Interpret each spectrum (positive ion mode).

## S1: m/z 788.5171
strong (>30%): 184.0716
medium (5-30%): 120.9651 164.0104 186.0776
weak (<5%): 185.0786 [C7H14NaO4+] 220.1374 647.5060 651.5562 745.4560 788.5232 [precursor]
ID: Tentative composition C43H76NNaO8P+. Another ion of the same compound would help confirm this. Retention 608 s.

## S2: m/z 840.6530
strong (>30%): 282.2788 [C18H36NO+] 664.6228 [C42H82NO4+] 682.6372 [C42H84NO5+] 840.6551 [precursor]
medium (5-30%): 184.0710 300.2860 313.2787 424.3850 646.6146 [C42H80NO3+] 665.6325
ID: Likely the lipid HexCer 42:3;O4 (C48H89NO10, [M+H]+). A better scan would help confirm this. Retention 611 s.

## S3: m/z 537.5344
strong (>30%): 282.2795 [C18H36NO+]
medium (5-30%): 264.2640 281.2943 [C18H37N2+] 283.2852 299.3040
weak (<5%): 95.0788 265.2662 284.2835 285.0057 299.2316
ID: Tentatively N-[2-(hexadecanoylamino)ethyl]hexadecanamide, CCCCCCCCCCCCCCCC(=O)NCCNC(=O)CCCCCCCCCCCCCCC or a related isomer (C34H68N2O2, [M+H]+). Likely class: Fatty Acyls. Retention 612 s.
Chance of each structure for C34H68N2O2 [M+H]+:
  N-[2-(hexadecanoylamino)ethyl]hexadecanamide, CCCCCCCCCCCCCCCC(=O)NCCNC(=O)CCCCCCCCCCCCCCC, p=0.67
  not listed, p=0.33

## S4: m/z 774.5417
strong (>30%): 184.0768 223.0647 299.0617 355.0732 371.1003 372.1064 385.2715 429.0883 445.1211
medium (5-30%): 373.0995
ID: Tentative composition C45H77NO7P+. Retention 612 s.

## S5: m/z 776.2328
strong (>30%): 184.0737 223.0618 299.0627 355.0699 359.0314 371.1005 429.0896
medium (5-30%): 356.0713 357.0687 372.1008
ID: Reads as siloxane background ion. Retention 613 s.

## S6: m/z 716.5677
strong (>30%): 264.2679 [C18H34N+]
medium (5-30%): 184.0734 252.2674 [C17H34N+] 265.2702 272.2567 282.2795 [C18H36NO+] 518.4932 [C34H64NO2+] 520.5101 [C34H66NO2+] 536.4988
weak (<5%): 519.4968
ID: Likely the lipid HexCer 34:1;O3 (C40H77NO9, [M+H]+). Retention 616 s.

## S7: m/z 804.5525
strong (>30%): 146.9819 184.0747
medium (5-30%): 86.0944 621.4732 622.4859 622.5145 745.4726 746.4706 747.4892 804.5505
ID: Tentative composition C46H79NO8P+. A better scan would help confirm this. Retention 617 s.

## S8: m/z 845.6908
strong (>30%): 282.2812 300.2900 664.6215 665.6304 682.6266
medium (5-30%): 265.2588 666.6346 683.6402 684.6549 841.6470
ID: Tentative composition C48H94NO10+. The selected precursor is its M+1 isotope peak. Retention 623 s.

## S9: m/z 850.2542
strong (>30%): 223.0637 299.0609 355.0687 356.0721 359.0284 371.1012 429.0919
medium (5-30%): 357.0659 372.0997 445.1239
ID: Reads as siloxane background ion. Retention 645 s.

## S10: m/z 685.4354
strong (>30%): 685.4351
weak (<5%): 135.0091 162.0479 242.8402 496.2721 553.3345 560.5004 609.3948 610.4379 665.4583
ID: Tentative composition C42H63NaO4P+. Another ion of the same compound would help confirm this. Retention 699 s.

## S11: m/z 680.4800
strong (>30%): 495.2650 [C30H40O4P+] 496.2681 551.3271 [C34H48O4P+] 607.3909 [C38H56O4P+ (C4H11N lost)] 608.3947 663.4596
medium (5-30%): 383.1405 [C22H24O4P+] 439.1966 497.2806 [C30H42O4P+] 552.3344 [C34H49O4P+•]
ID: [M+NH4]+ of C42H63O4P, probably Tris(2,4-di-tert-butylphenyl)phosphate, CC(C)(C)c1ccc(OP(=O)(Oc2ccc(C(C)(C)C)cc2C(C)(C)C)Oc2ccc(C(C)(C)C)cc2C(C)(C)C)c(C(C)(C)C)c1. Retention 700 s.
Chance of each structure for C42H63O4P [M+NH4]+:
  Tris(2,4-di-tert-butylphenyl)phosphate, CC(C)(C)c1ccc(OP(=O)(Oc2ccc(C(C)(C)C)cc2C(C)(C)C)Oc2ccc(C(C)(C)C)cc2C(C)(C)C)c(C(C)(C)C)c1, p=0.80
  not listed, p=0.20

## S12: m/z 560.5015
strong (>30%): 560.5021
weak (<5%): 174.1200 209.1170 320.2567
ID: Ion formula C34H67NNaO3+; adduct and structure open. Another ion of the same compound would help confirm this. Retention 711 s.

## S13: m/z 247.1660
strong (>30%): 124.0876 [C6H10N3+]
medium (5-30%): 107.0604 [C6H7N2+] 125.0907 148.0879 [C8H10N3+ (C4H9N3 lost)]
weak (<5%): 83.0465 83.0599 [C4H7N2+] 126.0937 149.0888 165.1141 166.1118
ID: Tentative composition C12H19N6+. Retention 801 s.

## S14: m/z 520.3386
strong (>30%): 184.0727
medium (5-30%): 86.0984 124.9999 [C2H6O4P+] 313.2759 314.2735 459.2451
weak (<5%): 104.1067 [C5H14NO+] 124.9436 146.9853 257.2505
ID: Likely the lipid LPC 18:2 (C26H50NO7P, [M+H]+). Retention 802 s.

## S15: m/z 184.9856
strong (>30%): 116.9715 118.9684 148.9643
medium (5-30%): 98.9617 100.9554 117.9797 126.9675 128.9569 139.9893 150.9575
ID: Reads as inorganic or metal-containing ion. Retention 814 s.

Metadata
Source: Mus musculus
Instrument: maXis
Preparation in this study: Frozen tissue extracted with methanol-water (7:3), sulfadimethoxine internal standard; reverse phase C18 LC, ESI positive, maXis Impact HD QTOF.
Study design: Antibiotic-treated mice were gavaged with individual bile acids (glycocholic, taurocholic, tyrosocholic, or a phenylalanocholic/leucocholic/tyrosocholic mix) or vehicle. Tissues and blood from many body sites were profiled by LC-MS to map bile acid distribution.
Health: healthy
Treatment: gavage of Tyrosocholic acid
Method: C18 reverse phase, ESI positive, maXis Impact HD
Material: colon
Extract: methanol-water (7:3)
Background: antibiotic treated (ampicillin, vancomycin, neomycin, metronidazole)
Title: Antibiotic Mice All Tissue
